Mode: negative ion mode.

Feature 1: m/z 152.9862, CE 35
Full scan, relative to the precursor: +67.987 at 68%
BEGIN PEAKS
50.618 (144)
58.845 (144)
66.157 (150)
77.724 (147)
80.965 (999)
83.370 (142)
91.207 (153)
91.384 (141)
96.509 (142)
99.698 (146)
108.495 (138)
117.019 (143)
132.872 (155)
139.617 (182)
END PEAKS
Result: Likely formula C3H6O5S ([M-H]-, ion C3H5O5S-). Much of the strong signal is not assigned to this ion. Retention time: 5.3 min.

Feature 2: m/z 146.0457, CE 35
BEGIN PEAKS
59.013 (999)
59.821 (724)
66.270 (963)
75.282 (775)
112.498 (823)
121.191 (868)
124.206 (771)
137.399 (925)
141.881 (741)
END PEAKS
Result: Ion formula C5H8NO4-; adduct and structure open. This scan alone may not settle the call. Much of the strong signal is not assigned to this ion. The spectrum may be mixed. Retention time: 5.5 min.

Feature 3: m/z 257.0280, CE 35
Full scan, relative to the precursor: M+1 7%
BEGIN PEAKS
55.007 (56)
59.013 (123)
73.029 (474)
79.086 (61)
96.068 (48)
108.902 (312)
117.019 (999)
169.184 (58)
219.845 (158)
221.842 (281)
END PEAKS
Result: Not annotated. Retention time: 4.9 min.

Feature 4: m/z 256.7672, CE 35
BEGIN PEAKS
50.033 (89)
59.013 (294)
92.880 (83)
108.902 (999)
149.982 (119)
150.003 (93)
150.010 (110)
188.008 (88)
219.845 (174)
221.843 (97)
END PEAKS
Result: Reads as inorganic or metal-containing ion. The spectrum may be mixed. Retention time: 5.5 min.

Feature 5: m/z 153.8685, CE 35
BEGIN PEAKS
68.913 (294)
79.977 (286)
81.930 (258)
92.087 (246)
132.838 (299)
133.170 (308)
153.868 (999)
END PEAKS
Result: Reads as inorganic or metal-containing ion. Retention time: 5.5 min.

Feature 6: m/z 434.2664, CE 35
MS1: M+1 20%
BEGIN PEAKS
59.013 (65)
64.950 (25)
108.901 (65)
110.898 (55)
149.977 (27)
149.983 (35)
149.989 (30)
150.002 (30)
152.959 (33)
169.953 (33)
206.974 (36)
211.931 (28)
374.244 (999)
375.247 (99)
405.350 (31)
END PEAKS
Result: Precursor loses C2H4O2 to 374.244. Formula candidates: C23H36N3O5- (score 0.27, explains 38%). Retention time: 5.8 min.

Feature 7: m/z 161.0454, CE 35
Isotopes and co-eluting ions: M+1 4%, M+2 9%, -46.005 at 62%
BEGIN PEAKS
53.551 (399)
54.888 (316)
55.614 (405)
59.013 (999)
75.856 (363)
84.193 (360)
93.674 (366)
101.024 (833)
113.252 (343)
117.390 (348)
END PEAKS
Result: Ion formula C6H9O5-; adduct and structure open. This scan alone may not settle the call. Much of the strong signal is not assigned to this ion. Retention time: 5.9 min.

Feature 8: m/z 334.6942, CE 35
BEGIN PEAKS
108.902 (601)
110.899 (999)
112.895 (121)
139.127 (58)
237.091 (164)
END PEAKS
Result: Reads as inorganic or metal-containing ion. Retention time: 5.5 min.

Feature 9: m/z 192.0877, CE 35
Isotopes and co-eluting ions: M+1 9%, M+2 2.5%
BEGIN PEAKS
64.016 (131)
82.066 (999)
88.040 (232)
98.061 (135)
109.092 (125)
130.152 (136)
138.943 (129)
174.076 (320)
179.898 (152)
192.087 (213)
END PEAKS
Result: Likely formula C7H15NO5 ([M-H]-, ion C7H14NO5-). Likely class: Carboxylic acids and derivatives. Retention time: 5.9 min.
Ranked candidates for C7H15NO5 [M-H]-: CC(NC(CO)(CO)CO)C(=O)O: 0.36 | CC(NCC(O)C(O)CO)C(=O)O: 0.13 | CN(CC(=O)O)C(CO)(CO)CO (in silico): 0.04 | none of these: 0.47
Peak assignments: m/z 192.087 C7H14NO5- precursor | m/z 174.076 C7H12NO4- (H2O lost) | m/z 98.061 C5H8NO- (C2H6O4 lost) | m/z 88.040 C3H6NO2- (C4H8O3 lost) | m/z 82.066 C5H8N- (C2H6O5 lost)

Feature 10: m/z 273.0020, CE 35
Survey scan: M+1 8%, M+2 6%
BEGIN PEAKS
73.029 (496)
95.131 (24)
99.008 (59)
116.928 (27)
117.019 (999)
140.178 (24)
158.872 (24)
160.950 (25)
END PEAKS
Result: Formula candidates: C6H10O10P- (score 0.83, explains 71%). Top candidate: [M-H]- of C6H11O10P. Under C6H10O10P-: fragment formulas: 117.019 C4H5O4-, 99.008 C4H3O3-, 73.029 C3H5O2-. Retention time: 4.9 min.

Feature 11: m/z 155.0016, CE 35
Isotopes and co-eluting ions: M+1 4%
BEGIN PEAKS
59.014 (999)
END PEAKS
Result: Best ion formula, uncertain: C3H7O5S-. This spectrum alone may not be enough to confirm it. Retention time: 5.2 min.
Ranked candidates for C3H8O5S [M-H]-: LLQ, O=S(=O)(O)CC(O)CO: 0.39 | none of these: 0.61
Peak assignments: m/z 59.014 C2H3O2- (CH4O3S lost)

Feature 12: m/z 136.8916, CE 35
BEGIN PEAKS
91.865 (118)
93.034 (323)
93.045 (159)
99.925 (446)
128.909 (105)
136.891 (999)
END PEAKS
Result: Unknown. Retention time: 5.4 min.

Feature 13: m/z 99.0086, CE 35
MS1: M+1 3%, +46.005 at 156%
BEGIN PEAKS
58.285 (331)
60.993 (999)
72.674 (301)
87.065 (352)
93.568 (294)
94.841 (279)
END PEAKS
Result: Ion formula C4H3O3-; adduct and structure open. This scan alone may not settle the call. Much of the strong signal is not assigned to this ion. Retention time: 5.3 min.

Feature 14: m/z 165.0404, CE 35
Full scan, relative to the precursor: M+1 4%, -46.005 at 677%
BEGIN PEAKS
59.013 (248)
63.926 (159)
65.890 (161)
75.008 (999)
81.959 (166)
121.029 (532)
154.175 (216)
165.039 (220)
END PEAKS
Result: Ion formula C5H9O6-; adduct and structure open. This scan alone may not settle the call. Retention time: 5.8 min.
Peak assignments: m/z 165.039 C5H9O6- precursor | m/z 75.008 C2H3O3- (C3H6O3 lost) | m/z 59.013 C2H3O2- (C3H6O4 lost)

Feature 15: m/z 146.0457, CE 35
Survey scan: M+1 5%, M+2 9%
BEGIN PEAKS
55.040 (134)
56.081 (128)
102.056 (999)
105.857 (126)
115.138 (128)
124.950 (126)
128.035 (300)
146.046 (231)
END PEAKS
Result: Likely formula C5H9NO4 ([M-H]-, ion C5H8NO4-). This scan alone may not settle the call. Retention time: 5.2 min.
Peak assignments: m/z 146.046 C5H8NO4- precursor | m/z 128.035 C5H6NO3- (H2O lost) | m/z 102.056 C4H8NO2- (CO2 lost)

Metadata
Species: Vibrio cholerae
Acquired on: Thermo Fusion Orbitrap
Run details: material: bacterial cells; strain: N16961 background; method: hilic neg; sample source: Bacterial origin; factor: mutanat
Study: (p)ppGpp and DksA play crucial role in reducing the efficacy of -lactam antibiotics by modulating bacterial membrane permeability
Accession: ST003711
